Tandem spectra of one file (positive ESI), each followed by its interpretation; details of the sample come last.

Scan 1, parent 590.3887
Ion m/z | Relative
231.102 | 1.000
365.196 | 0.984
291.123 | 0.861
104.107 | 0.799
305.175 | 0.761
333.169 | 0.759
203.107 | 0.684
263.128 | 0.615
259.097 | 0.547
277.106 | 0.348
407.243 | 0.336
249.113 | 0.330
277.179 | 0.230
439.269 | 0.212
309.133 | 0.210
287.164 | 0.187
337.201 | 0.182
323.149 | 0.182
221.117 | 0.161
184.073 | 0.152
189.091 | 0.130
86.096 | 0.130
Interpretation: By mass alone: 104.107 C5H14NO+, 86.096 C5H12N+. No formula scored well. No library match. tR 7.2 min.

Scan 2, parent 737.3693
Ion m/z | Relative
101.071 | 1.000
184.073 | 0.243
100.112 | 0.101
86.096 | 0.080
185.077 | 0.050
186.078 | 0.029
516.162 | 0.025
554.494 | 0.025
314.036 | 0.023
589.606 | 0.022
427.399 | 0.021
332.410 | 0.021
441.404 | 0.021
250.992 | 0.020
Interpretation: By mass alone: 101.071 C4H9N2O+, 100.112 C6H14N+, 86.096 C5H12N+. No formula scored well. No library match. tR 7.4 min.

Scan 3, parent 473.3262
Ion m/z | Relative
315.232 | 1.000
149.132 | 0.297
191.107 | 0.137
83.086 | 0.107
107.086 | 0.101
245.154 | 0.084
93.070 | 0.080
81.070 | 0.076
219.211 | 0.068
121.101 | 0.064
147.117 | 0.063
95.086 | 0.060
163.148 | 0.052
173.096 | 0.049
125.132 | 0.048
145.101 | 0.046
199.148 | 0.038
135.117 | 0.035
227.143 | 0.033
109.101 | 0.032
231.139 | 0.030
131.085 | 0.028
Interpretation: [M+H]+ of C29H44O5; a weak lead is CC(C)C(C)C=CC(C)C1CCC2C(=CC(=O)OC3(C)CCC(C)(O)CC3=O)C(=O)CCC21C or something close to it. tR 8.0 min.

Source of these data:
Sample origin: Tunicata
Mass spectrometer: Q Exactive
Preparation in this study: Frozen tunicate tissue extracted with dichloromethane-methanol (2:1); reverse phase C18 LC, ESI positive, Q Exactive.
Strain: Didemnum sp - Black and cream patch
Material: tunicate tissue
Extract: dichloromethane-methanol (2:1)
Method: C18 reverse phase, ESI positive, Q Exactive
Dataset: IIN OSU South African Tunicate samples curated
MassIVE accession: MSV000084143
